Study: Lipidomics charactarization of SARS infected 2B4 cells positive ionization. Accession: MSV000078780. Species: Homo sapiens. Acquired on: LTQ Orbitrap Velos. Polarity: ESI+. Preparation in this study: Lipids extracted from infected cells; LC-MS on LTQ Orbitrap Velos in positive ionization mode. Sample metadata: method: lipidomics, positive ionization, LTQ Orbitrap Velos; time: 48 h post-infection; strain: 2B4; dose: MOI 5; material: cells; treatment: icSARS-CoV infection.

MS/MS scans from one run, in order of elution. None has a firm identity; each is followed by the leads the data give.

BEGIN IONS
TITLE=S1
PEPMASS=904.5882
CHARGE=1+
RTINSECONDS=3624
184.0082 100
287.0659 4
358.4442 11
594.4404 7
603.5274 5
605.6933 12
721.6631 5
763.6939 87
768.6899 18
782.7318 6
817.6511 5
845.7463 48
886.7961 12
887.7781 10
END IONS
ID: Tentative composition C47H87NO13P+. Some main peaks are unassigned, so the spectrum may be mixed.

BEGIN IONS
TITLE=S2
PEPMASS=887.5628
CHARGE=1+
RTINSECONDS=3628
282.9889 60
341.3356 4
343.3073 3
605.6129 24
626.8885 6
627.5678 100 C42H75O3+
645.6377 4
869.6590 3
END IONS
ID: Tentatively the lipid PI 38:4 (C47H83O13P, [M+H]+). This scan alone may not settle the call.

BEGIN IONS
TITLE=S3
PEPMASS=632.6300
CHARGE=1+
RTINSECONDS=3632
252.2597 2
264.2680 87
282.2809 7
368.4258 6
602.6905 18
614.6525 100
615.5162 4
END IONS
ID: Tentative composition C42H82NO2+. This scan alone may not settle the call. Some main peaks are unassigned, so the spectrum may be mixed.

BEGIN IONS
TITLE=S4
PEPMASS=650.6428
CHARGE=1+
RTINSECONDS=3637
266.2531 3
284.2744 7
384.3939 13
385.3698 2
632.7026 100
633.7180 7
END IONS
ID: Tentative composition C42H84NO3+.

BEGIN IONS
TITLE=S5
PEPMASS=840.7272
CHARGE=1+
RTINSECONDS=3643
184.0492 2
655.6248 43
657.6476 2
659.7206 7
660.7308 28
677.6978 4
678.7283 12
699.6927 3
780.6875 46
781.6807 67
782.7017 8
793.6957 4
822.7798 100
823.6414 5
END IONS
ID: Tentative composition C50H98NO8+.

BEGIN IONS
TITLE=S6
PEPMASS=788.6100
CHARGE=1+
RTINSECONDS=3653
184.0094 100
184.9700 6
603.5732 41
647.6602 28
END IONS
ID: Tentative composition C44H87NO8P+. This scan alone may not settle the call.

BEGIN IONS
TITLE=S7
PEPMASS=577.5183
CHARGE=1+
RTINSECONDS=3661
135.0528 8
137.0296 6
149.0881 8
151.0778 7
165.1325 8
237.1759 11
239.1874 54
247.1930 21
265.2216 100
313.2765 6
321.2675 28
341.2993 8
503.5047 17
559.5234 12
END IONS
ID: Composition C37H69O4+; not identified further. This scan alone may not settle the call. Some main peaks are unassigned, so the spectrum may be mixed.

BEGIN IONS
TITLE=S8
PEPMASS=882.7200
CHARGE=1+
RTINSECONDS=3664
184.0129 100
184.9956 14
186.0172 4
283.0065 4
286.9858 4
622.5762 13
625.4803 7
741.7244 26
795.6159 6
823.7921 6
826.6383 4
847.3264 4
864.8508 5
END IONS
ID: Tentatively the lipid PC O-44:4 (C52H98NO7P, [M+H]+). The selected precursor is its M+2 isotope peak.

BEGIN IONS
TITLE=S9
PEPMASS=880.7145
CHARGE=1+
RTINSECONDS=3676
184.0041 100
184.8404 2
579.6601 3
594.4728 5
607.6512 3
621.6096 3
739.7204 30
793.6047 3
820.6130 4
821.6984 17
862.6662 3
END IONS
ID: Composition C52H99NO7P+; not identified further. This scan alone may not settle the call.

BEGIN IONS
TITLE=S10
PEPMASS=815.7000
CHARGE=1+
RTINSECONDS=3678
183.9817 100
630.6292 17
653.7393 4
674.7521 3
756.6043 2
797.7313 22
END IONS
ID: Tentative composition C47H96N2O6P+. Some main peaks are unassigned, so the spectrum may be mixed.

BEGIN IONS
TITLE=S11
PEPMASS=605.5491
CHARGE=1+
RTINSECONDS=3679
135.1162 8 C10H15+
137.0449 5
149.0445 6
151.0911 6
247.1924 21
249.2009 7
265.2158 100 C17H29O2+
266.2383 7
267.2289 35
321.2540 22
341.2499 10
531.5771 20
549.5012 7
587.6156 8
END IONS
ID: Tentative composition C39H73O4+.

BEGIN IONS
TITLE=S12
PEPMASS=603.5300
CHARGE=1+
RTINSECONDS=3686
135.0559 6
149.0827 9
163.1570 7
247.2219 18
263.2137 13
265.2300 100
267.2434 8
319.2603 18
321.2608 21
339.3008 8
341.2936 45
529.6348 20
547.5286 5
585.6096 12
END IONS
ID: Composition C39H71O4+; not identified further. This scan alone may not settle the call. Some main peaks are unassigned, so the spectrum may be mixed.

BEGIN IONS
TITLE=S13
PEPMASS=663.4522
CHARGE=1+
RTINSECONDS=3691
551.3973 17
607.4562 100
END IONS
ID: Composition C42H64O4P+; not identified further. This scan alone may not settle the call. Some main peaks are unassigned, so the spectrum may be mixed.

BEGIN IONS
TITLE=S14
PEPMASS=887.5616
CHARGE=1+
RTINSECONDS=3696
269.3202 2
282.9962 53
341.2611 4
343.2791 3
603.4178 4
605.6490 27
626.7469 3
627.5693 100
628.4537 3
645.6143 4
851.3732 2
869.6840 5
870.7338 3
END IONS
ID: Ion C45H85NaO13P+, likely [M+Na]+ of C45H85O13P; structure open. Class: Glycerophospholipids. This scan alone may not settle the call.

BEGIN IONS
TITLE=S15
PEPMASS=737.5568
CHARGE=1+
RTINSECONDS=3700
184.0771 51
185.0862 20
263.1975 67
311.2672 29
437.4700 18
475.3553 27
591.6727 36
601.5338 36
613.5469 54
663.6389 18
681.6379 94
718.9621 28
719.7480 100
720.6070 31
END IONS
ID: Tentative composition C42H78N2O6P+. This scan alone may not settle the call.

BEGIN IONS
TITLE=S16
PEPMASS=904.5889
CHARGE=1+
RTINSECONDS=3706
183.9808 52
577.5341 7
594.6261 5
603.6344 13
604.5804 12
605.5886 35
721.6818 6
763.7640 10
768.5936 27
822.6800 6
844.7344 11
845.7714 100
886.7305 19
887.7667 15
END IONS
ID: Tentative composition C47H87NO13P+.

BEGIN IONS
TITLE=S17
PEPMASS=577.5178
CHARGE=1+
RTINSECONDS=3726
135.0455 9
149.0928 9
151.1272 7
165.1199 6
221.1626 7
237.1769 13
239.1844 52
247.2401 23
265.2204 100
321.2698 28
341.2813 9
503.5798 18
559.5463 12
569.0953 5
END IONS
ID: Composition C37H69O4+; not identified further. This scan alone may not settle the call. Some main peaks are unassigned, so the spectrum may be mixed.

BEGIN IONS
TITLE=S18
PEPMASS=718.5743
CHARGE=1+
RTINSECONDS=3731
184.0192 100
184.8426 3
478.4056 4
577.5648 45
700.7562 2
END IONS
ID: Tentative composition C40H81NO7P+. This scan alone may not settle the call. Some main peaks are unassigned, so the spectrum may be mixed.

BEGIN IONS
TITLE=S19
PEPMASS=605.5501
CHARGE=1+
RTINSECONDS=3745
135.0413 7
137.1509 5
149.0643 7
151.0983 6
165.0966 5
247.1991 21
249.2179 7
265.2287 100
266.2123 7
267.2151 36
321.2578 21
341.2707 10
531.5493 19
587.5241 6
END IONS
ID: Composition C39H73O4+; not identified further. This scan alone may not settle the call.

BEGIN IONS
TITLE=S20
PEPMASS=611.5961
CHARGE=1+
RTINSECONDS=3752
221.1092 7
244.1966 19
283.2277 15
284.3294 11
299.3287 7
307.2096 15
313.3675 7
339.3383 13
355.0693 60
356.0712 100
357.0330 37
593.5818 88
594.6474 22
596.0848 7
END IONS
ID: Tentative composition C39H79O4+. Some main peaks are unassigned, so the spectrum may be mixed.

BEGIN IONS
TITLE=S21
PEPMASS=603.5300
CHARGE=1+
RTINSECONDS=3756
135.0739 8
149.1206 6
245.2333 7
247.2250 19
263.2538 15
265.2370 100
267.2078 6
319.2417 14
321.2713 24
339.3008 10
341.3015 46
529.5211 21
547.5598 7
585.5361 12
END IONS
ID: Composition C39H71O4+; not identified further. This scan alone may not settle the call. Some main peaks are unassigned, so the spectrum may be mixed.

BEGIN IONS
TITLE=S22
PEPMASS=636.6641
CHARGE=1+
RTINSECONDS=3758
97.1012 3
268.2997 100 C18H38N+
286.3102 14 C18H40NO+
368.3882 35 C24H50NO+
618.6541 40 C42H84NO+ (H2O lost)
END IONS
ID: Tentatively N-[(2S,3R)-3-hydroxyoctadecan-2-yl]tetracosanamide, CCCCCCCCCCCCCCCCCCCCCCCC(=O)NC(C)C(O)CCCCCCCCCCCCCCC or a related isomer (C42H85NO2, [M+H]+).
Structure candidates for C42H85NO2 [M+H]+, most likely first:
  N-[(2S,3R)-3-hydroxyoctadecan-2-yl]tetracosanamide, CCCCCCCCCCCCCCCCCCCCCCCC(=O)NC(C)C(O)CCCCCCCCCCCCCCC, p=53%
  N-(1-hydroxyoctadecan-2-yl)tetracosanamide, CCCCCCCCCCCCCCCCCCCCCCCC(=O)NC(CO)CCCCCCCCCCCCCCCC, p=5%
  other, p=42%

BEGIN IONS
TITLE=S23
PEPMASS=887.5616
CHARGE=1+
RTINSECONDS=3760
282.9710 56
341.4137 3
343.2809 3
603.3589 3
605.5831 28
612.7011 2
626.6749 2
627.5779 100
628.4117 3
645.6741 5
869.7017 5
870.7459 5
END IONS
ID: Composition C45H85NaO13P+; not identified further. This scan alone may not settle the call.

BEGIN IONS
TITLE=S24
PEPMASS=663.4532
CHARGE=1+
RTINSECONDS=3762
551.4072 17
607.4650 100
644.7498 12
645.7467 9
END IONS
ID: [M+H]+ of C42H63O4P, probably Tris(2,4-di-tert-butylphenyl)phosphate, CC(C)(C)c1ccc(OP(=O)(Oc2ccc(C(C)(C)C)cc2C(C)(C)C)Oc2ccc(C(C)(C)C)cc2C(C)(C)C)c(C(C)(C)C)c1. This scan alone may not settle the call.
Structure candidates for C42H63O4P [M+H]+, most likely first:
  Tris(2,4-di-tert-butylphenyl)phosphate, CC(C)(C)c1ccc(OP(=O)(Oc2ccc(C(C)(C)C)cc2C(C)(C)C)Oc2ccc(C(C)(C)C)cc2C(C)(C)C)c(C(C)(C)C)c1, p=74%
  tris(3,5-ditert-butylphenyl) phosphate, CC(C)(C)c1cc(OP(=O)(Oc2cc(C(C)(C)C)cc(C(C)(C)C)c2)Oc2cc(C(C)(C)C)cc(C(C)(C)C)c2)cc(C(C)(C)C)c1, p=4%
  other, p=22%

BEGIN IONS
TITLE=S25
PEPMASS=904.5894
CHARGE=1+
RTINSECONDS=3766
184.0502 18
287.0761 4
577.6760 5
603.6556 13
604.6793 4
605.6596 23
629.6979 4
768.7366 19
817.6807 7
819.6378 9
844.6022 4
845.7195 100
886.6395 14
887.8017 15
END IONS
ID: Tentative composition C47H87NO13P+. Some main peaks are unassigned, so the spectrum may be mixed.

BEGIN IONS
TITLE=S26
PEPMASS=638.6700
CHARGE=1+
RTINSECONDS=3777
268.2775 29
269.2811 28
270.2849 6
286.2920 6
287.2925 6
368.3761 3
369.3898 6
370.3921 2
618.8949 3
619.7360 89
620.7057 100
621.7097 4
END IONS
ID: Likely inorganic or metal-containing ion. This scan alone may not settle the call.

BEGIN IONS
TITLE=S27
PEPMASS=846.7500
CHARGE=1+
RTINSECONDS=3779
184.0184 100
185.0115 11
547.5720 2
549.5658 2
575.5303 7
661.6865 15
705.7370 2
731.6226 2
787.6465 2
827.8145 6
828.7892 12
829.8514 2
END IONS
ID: Tentative composition C53H100NO6+. This scan alone may not settle the call. Some main peaks are unassigned, so the spectrum may be mixed.

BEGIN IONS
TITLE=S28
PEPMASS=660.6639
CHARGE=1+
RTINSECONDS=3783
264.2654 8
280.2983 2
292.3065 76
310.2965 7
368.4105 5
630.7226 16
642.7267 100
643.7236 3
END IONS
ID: Composition C44H86NO2+; not identified further. This scan alone may not settle the call. Some main peaks are unassigned, so the spectrum may be mixed.

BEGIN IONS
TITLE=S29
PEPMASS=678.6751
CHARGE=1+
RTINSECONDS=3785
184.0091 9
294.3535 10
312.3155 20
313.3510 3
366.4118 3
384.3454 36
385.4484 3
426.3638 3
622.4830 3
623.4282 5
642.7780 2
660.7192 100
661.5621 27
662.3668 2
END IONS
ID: Tentative composition C44H88NO3+. This scan alone may not settle the call.
